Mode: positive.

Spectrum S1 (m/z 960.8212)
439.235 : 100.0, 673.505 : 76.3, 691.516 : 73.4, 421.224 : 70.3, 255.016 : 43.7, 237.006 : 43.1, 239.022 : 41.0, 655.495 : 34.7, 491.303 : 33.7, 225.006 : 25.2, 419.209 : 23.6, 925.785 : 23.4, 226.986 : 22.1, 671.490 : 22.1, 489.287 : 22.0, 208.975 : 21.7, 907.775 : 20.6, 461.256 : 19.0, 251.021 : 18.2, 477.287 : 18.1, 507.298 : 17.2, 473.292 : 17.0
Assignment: Losses from the precursor: H2O + NH3 to 925.785. No formula scored well. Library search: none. Retention time: 1738 s.

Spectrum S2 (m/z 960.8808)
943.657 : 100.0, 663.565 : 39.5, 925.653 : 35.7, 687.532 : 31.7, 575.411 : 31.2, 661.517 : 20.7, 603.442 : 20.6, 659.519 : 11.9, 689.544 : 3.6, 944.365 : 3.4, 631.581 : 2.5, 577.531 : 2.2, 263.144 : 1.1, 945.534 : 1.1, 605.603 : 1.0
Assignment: Best ion formula, uncertain: C61H116NO6+. What was isolated is the M+2 isotope of that ion. Retention time: 1759 s.

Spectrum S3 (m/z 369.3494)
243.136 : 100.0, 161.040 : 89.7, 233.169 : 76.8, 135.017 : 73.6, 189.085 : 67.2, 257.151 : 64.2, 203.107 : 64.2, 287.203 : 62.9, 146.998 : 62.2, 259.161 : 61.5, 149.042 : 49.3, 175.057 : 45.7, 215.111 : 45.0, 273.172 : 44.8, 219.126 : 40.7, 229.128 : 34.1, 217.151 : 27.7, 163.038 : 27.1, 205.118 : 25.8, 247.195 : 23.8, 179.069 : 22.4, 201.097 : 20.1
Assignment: Ion formula C27H45+; adduct and structure open. A better scan would help confirm this. Some main peaks are unassigned, so the spectrum may be mixed. Retention time: 1761 s.

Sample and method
Sample origin: Homo sapiens
Mass spectrometer: LTQ Velos ETD
Material: blood plasma
Clinical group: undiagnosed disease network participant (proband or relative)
Method: LC-MS/MS lipidomics, positive mode
Data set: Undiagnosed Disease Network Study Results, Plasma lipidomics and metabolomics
